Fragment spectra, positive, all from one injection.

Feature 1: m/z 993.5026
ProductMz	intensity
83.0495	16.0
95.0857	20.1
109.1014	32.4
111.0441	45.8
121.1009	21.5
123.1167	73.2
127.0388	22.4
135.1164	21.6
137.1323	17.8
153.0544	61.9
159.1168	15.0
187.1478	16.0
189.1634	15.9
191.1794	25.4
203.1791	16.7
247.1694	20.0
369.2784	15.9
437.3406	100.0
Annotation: Low-mass fragments fit 159.1168 C12H15+, 137.1323 C10H17+, 135.1164 C10H15+, 123.1167 C9H15+, 121.1009 C9H13+, 111.0441 C6H7O2+, 109.1014 C8H13+, 95.0857 C7H11+, 83.0495 C5H7O+. RT = 456 s

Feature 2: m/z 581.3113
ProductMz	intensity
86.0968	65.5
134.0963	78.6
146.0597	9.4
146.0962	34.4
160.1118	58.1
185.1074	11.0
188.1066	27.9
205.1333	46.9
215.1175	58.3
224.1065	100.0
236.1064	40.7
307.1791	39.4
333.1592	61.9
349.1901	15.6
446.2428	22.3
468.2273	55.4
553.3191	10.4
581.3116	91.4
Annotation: Low-mass fragments fit 160.1118 C11H14N+, 146.0962 C10H12N+, 134.0963 C9H12N+, 86.0968 C5H12N+. RT = 479 s

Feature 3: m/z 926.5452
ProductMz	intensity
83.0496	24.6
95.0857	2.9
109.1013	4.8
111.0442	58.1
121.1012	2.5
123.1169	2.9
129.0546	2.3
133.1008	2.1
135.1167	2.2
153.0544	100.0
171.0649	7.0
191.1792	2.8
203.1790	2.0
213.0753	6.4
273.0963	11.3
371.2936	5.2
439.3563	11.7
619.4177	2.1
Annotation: Tentative composition C48H80NO16+. RT = 457 s.
Assigned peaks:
- 439.3563 = C30H47O2+
- 371.2936 = C25H39O2+
- 273.0963 = C12H17O7+
- 213.0753 = C10H13O5+
- 171.0649 = C8H11O4+
- 153.0544 = C8H9O3+
- 111.0442 = C6H7O2+
- 109.1013 = C8H13+
- 83.0496 = C5H7O+

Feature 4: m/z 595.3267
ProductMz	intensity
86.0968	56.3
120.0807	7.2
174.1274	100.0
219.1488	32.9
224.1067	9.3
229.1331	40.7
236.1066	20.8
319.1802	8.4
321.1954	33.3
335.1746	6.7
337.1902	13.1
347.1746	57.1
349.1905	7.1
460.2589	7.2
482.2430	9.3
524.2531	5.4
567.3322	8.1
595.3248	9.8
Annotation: Low-mass fragments fit 174.1274 C12H16N+, 120.0807 C8H10N+, 86.0968 C5H12N+. RT = 486 s

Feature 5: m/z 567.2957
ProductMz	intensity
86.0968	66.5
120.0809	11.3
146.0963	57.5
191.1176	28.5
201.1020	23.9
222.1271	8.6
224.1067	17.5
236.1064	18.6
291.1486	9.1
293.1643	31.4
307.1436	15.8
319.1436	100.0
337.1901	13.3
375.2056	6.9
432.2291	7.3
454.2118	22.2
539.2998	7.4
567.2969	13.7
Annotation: C34H39N4O4+; most likely C34H38N4O4 as [M+H]+. No structure assigned. RT = 460 s.
Assigned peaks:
- 567.2969 = C34H39N4O4+ (precursor)
- 539.2998 = C33H39N4O3+ (CO lost)
- 454.2118 = C28H28N3O3+ (C6H11NO lost)
- 432.2291 = C26H30N3O3+ (C8H9NO lost)
- 375.2056 = C24H27N2O2+ (C10H12N2O2 lost)
- 337.1901 = C21H25N2O2+
- 319.1436 = C20H19N2O2+
- 307.1436 = C19H19N2O2+
- 293.1643 = C19H21N2O+
- 291.1486 = C19H19N2O+
- 236.1064 = C16H14NO+
- 224.1067 = C15H14NO+
- 222.1271 = C16H16N+
- 201.1020 = C12H13N2O+
- 191.1176 = C11H15N2O+
- 146.0963 = C10H12N+
- 120.0809 = C8H10N+
- 86.0968 = C5H12N+

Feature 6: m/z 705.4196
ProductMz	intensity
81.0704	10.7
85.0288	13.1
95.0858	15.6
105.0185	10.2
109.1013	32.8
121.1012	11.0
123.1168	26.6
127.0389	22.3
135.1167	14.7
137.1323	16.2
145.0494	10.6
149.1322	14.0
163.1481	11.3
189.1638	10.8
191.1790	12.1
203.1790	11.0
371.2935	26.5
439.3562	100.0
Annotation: C39H61O11+; most likely C39H60O11 as [M+H]+. No structure assigned. RT = 457 s.
Assigned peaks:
- 439.3562 = C30H47O2+
- 371.2935 = C25H39O2+
- 203.1790 = C15H23+
- 191.1790 = C14H23+
- 189.1638 = C14H21+
- 163.1481 = C12H19+
- 149.1322 = C11H17+
- 145.0494 = C6H9O4+
- 137.1323 = C10H17+
- 135.1167 = C10H15+
- 127.0389 = C6H7O3+
- 123.1168 = C9H15+
- 121.1012 = C9H13+
- 109.1013 = C8H13+
- 105.0185 = C3H5O4+
- 95.0858 = C7H11+
- 85.0288 = C4H5O2+
- 81.0704 = C6H9+

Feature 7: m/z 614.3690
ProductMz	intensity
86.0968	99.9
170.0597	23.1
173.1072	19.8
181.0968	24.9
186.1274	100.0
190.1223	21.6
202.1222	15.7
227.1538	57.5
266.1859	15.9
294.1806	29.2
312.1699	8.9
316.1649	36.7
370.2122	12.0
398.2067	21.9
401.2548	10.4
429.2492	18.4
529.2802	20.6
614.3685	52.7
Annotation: C36H48N5O4+; most likely C36H47N5O4 as [M+H]+. No structure assigned. RT = 491 s.
Assigned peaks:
- 614.3685 = C36H48N5O4+ (precursor)
- 529.2802 = C31H37N4O4+ (C5H11N lost)
- 429.2492 = C23H33N4O4+ (C13H15N lost)
- 401.2548 = C22H33N4O3+
- 398.2067 = C22H28N3O4+
- 370.2122 = C21H28N3O3+
- 316.1649 = C17H22N3O3+
- 312.1699 = C18H22N3O2+
- 294.1806 = C15H24N3O3+
- 266.1859 = C14H24N3O2+
- 227.1538 = C15H19N2+
- 202.1222 = C13H16NO+
- 190.1223 = C12H16NO+
- 186.1274 = C13H16N+
- 181.0968 = C9H13N2O2+
- 173.1072 = C11H13N2+
- 170.0597 = C11H8NO+
- 86.0968 = C5H12N+

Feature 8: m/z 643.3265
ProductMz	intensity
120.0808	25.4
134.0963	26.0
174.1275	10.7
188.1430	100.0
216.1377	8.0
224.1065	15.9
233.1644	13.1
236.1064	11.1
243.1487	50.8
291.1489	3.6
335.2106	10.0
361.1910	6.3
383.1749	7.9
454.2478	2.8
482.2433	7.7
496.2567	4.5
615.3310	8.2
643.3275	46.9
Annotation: Low-mass fragments fit 174.1275 C12H16N+, 134.0963 C9H12N+, 120.0808 C8H10N+. RT = 504 s

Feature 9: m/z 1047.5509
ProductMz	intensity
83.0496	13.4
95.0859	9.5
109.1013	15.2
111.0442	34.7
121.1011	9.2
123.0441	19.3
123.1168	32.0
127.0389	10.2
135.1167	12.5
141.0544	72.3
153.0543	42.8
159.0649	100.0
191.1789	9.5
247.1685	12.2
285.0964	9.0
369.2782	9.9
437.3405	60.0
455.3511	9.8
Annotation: Low-mass fragments fit 135.1167 C10H15+, 127.0389 C6H7O3+, 123.1168 C9H15+, 123.0441 C7H7O2+, 121.1011 C9H13+, 111.0442 C6H7O2+, 109.1013 C8H13+, 95.0859 C7H11+, 83.0496 C5H7O+. RT = 466 s

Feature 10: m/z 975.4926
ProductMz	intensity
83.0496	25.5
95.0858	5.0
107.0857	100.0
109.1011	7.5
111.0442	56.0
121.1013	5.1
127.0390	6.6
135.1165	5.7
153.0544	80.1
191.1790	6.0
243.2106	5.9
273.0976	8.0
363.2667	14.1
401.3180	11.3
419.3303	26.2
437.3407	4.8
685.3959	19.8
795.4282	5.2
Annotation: Low-mass fragments fit 135.1165 C10H15+, 127.0390 C6H7O3+, 121.1013 C9H13+, 111.0442 C6H7O2+, 109.1011 C8H13+, 107.0857 C8H11+, 83.0496 C5H7O+. RT = 455 s

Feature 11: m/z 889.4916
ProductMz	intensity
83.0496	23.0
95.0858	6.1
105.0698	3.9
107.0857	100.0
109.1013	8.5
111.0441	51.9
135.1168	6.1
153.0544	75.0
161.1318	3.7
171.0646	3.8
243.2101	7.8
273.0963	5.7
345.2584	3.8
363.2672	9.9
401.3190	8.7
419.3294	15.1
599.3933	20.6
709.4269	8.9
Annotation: Low-mass fragments fit 135.1168 C10H15+, 111.0441 C6H7O2+, 109.1013 C8H13+, 107.0857 C8H11+, 95.0858 C7H11+, 83.0496 C5H7O+. RT = 453 s

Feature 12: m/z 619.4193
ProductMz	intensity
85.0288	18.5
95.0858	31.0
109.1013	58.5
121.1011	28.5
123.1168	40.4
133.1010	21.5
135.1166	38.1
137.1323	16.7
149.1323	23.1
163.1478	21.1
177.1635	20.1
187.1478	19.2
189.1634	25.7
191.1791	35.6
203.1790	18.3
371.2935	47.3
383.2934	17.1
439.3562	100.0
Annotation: C36H59O8+; most likely C36H58O8 as [M+H]+. No structure assigned. Class: Prenol lipids. RT = 457 s.
Assigned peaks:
- 439.3562 = C30H47O2+ (C6H12O6 lost)
- 383.2934 = C26H39O2+
- 371.2935 = C25H39O2+
- 203.1790 = C15H23+
- 191.1791 = C14H23+
- 189.1634 = C14H21+
- 187.1478 = C14H19+
- 177.1635 = C13H21+
- 163.1478 = C12H19+
- 149.1323 = C11H17+
- 137.1323 = C10H17+
- 135.1166 = C10H15+
- 133.1010 = C10H13+
- 123.1168 = C9H15+
- 121.1011 = C9H13+
- 109.1013 = C8H13+
- 95.0858 = C7H11+
- 85.0288 = C4H5O2+

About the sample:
Organism: Ceanothus americanus
MS platform: Orbitrap Fusion
This injection: setting: botanical garden, adult live plants; material: flower
Title: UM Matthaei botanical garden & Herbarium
Keywords: Plant peptides
